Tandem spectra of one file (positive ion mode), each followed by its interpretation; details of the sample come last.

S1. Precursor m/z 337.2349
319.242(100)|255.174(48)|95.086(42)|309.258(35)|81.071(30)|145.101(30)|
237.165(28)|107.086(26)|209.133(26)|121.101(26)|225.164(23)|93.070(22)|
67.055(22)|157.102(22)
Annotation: Tentative composition C18H34NaO4+. This spectrum alone may not be enough to confirm it. Elutes at 4.5 min.
Fragment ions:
67.055 C5H7+
81.071 C6H9+
93.070 C7H9+
95.086 C7H11+
107.086 C8H11+
121.101 C9H13+
145.101 C11H13+ (C7H21NaO4 lost)
157.102 C12H13+ (C6H21NaO4 lost)

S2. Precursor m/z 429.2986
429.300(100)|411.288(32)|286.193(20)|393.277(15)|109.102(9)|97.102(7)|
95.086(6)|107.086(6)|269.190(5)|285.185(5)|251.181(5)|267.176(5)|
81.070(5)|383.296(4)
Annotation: Ion formula C27H41O4+; adduct and structure open. Elutes at 4.5 min.
Fragment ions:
81.070 C6H9+
95.086 C7H11+
97.102 C7H13+
107.086 C8H11+
109.102 C8H13+
251.181 C19H23+ (C8H18O4 lost)
267.176 C19H23O+ (C8H18O3 lost)
269.190 C19H25O+ (C8H16O3 lost)
285.185 C19H25O2+ (C8H16O2 lost)
286.193 C19H26O2+•
383.296 C26H39O2+ (CH2O2 lost)
429.300 precursor

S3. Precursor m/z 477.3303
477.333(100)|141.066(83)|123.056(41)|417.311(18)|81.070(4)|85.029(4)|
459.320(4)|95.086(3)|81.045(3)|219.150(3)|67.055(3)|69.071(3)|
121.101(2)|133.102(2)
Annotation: Tentative composition C27H45N2O5+. Elutes at 4.5 min.
Fragment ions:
81.070 C6H9+
85.029 C4H5O2+
123.056 C6H7N2O+
141.066 C6H9N2O2+
417.311 C25H41N2O3+ (C2H4O2 lost)
477.333 precursor

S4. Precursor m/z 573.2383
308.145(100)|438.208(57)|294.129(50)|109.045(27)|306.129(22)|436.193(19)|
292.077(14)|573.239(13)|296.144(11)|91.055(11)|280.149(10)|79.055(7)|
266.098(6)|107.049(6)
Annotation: Ion C33H34FN2O6+, likely [M+H]+ of C33H33FN2O6; structure open. Elutes at 4.6 min.
Fragment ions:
107.049 C7H7O+
109.045 C7H6F+
280.149 C19H19FN+
296.144 C22H18N+
573.239 precursor

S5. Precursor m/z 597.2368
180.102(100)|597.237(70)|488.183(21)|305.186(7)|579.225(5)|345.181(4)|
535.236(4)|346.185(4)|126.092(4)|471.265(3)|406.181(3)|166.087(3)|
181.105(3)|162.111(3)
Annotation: [M+Na]+ of C33H35FN2O6; probably para-Hydroxyatorvastatin, CC(C)c1c(C(=O)Nc2ccc(O)cc2)c(-c2ccccc2)c(-c2ccc(F)cc2)n1CCC(O)CC(O)CC(=O)O or a near isomer. Likely class: Pyrroles. This ion alone may not settle the call. Elutes at 4.7 min.
Fragment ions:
180.102 C10H14NO2+
488.183 C30H27NNaO4+ (C3H8FNO2 lost)
597.237 precursor

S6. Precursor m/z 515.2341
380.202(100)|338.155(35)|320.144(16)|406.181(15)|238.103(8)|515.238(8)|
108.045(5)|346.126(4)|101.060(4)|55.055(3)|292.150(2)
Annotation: Ion C31H32FN2O4+, likely [M+H]+ of C31H31FN2O4; structure open. Elutes at 4.7 min.
Fragment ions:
101.060 C5H9O2+
238.103 C16H13FN+
515.238 precursor
Ranked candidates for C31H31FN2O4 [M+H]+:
CC(C)c1c(C(=O)Nc2ccc(O)cc2)c(-c2ccccc2)c(-c2ccc(F)cc2)n1CCCCC(=O)O (in silico) 16%
not listed 84%

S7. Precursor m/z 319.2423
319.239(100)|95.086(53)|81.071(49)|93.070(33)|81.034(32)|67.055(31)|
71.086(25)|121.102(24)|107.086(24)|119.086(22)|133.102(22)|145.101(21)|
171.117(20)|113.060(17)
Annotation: By mass alone: 171.117 C13H15+, 145.101 C11H13+, 133.102 C10H13+, 121.102 C9H13+, 119.086 C9H11+, 113.060 C6H9O2+, 107.086 C8H11+, 95.086 C7H11+, 93.070 C7H9+, 81.071 C6H9+, 81.034 C5H5O+, 71.086 C5H11+, 67.055 C5H7+. Elutes at 4.7 min.

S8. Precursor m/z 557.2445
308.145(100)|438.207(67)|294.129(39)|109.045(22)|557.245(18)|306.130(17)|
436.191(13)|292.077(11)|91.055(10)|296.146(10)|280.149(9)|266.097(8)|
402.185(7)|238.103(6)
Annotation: Ion C33H34FN2O5+, likely [M+H]+ of C33H33FN2O5; structure open. Elutes at 4.7 min.
Fragment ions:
109.045 C7H6F+
238.103 C16H13FN+
296.146 C19H19FNO+
402.185 C29H24NO+ (C4H10FNO4 lost)
557.245 precursor
Ranked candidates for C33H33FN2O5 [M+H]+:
CC(C)C1(C(=O)Nc2ccccc2)C(=O)N(CCC2CC(O)CC(=O)O2)C(c2ccc(F)cc2)=C1c1ccccc1 16%
CC(C)c1c(OC(=O)Nc2ccccc2)c(-c2ccccc2)c(-c2ccc(F)cc2)n1CCC1CC(O)CC(=O)O1 5%
CC(C)c1c(C(=O)Nc2ccccc2)c(-c2ccccc2O)c(-c2ccc(F)cc2)n1CCC1CC(O)CC(=O)O1 (in silico) 3%
not listed 76%

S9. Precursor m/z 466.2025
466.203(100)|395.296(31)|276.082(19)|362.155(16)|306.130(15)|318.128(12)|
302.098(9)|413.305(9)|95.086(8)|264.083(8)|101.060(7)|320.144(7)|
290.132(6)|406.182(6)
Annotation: Ion C27H29FNO5+, likely [M+H]+ of C27H28FNO5; structure open. Elutes at 4.8 min.
Fragment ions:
95.086 C7H11+
101.060 C5H9O2+
264.083 C17H11FNO+
276.082 C18H11FNO+ (C9H18O4 lost)
302.098 C20H13FNO+ (C7H16O4 lost)
306.130 C20H17FNO+ (C7H12O4 lost)
318.128 C24H16N+ (C3H13FO5 lost)
320.144 C24H18N+ (C3H11FO5 lost)
406.182 C25H25FNO3+ (C2H4O2 lost)
466.203 precursor
Ranked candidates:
CC(C)c1c2c(c(-c3ccc(F)cc3)n1CCC(O)CC(O)CC(=O)O)-c1ccccc1C2=O as [M+H]+ (in silico) 8%
CC(C)c1c(C(=O)O)c(-c2ccccc2)c(-c2ccc(F)cc2)n1CCC(O)CC(O)CC(=O)O as [M+H-H2O]+ 7%
CC(C)c1c(C(=O)O)c(-c2ccccc2)c(-c2ccc(F)cc2)n1CCC1CC(O)CC(=O)O1 as [M+H]+ 3%
not listed 82%

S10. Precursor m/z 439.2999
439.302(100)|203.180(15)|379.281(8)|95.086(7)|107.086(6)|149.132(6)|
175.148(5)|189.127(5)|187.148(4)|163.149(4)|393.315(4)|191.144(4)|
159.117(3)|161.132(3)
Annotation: Mass differences fit C2H4O2 to 379.281. By mass alone: 163.149 C12H19+, 161.132 C12H17+, 159.117 C12H15+, 149.132 C11H17+, 107.086 C8H11+, 95.086 C7H11+. Formula candidates: C20H43N2O8+ (score 0.09, explains 90%). Elutes at 4.8 min.

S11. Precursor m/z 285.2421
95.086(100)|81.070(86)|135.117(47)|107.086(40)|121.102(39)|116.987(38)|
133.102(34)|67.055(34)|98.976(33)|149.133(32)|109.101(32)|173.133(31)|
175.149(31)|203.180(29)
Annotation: Ion C17H33O3+, likely [M+H]+ of C17H32O3; structure open. Elutes at 5.2 min.
Fragment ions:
67.055 C5H7+
81.070 C6H9+
95.086 C7H11+ (C10H22O3 lost)
107.086 C8H11+ (C9H22O3 lost)
109.101 C8H13+ (C9H20O3 lost)
121.102 C9H13+ (C8H20O3 lost)
133.102 C10H13+ (C7H20O3 lost)
135.117 C10H15+ (C7H18O3 lost)
149.133 C11H17+ (C6H16O3 lost)
203.180 C15H23+ (C2H10O3 lost)

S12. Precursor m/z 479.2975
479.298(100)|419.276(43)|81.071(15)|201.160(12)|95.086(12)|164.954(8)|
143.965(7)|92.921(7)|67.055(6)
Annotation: Tentative composition C25H44NaO7+. Elutes at 5.3 min.
Fragment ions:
67.055 C5H7+
81.071 C6H9+
95.086 C7H11+
419.276 C23H40NaO5+ (C2H4O2 lost)
479.298 precursor

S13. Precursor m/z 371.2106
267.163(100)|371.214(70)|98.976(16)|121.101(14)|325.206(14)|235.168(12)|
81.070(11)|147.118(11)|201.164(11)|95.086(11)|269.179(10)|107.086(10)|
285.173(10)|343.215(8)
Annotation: Mass differences fit CH2O2 to 325.206. By mass alone: 147.118 C11H15+, 121.101 C9H13+, 107.086 C8H11+, 95.086 C7H11+, 81.070 C6H9+. Elutes at 5.3 min.

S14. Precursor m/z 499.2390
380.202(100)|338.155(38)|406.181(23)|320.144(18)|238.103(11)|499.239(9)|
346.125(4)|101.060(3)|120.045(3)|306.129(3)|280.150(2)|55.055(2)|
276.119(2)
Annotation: [M+H]+ of C31H31FN2O3, probably CC(C)c1c(C(=O)Nc2ccccc2)c(-c2ccccc2)c(-c2ccc(F)cc2)n1CCCCC(=O)O. Likely class: Pyrroles. Elutes at 5.3 min.
Fragment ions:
238.103 C16H13FN+
346.125 C22H17FNO2+ (C9H15NO lost)
499.239 precursor
Ranked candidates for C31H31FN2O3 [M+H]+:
CC(C)c1c(C(=O)Nc2ccccc2)c(-c2ccccc2)c(-c2ccc(F)cc2)n1CCCCC(=O)O 78%
not listed 22%

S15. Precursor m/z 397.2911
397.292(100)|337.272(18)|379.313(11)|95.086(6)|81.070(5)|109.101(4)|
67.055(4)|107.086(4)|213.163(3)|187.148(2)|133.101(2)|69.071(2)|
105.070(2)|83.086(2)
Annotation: Mass differences fit C2H4O2 to 337.272. By mass alone: 133.101 C10H13+, 109.101 C8H13+, 107.086 C8H11+, 105.070 C8H9+, 95.086 C7H11+, 83.086 C6H11+, 81.070 C6H9+, 69.071 C5H9+, 67.055 C5H7+. Elutes at 5.4 min.

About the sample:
Organism or sample type: Homo sapiens
MS platform: Q Exactive
This injection: method: C18 reverse phase, ESI positive, Q Exactive; time: visit T1; clinical group: rheumatoid arthritis; treatment: anti-inflammatory diet; material: feces; extract: methanol-water (1:1)
Study: Pilot Anti-inflammatory Diet in Rheumatoid Arthritis Patients with Active Disease
Tags: rheumatoid arthritis, diet
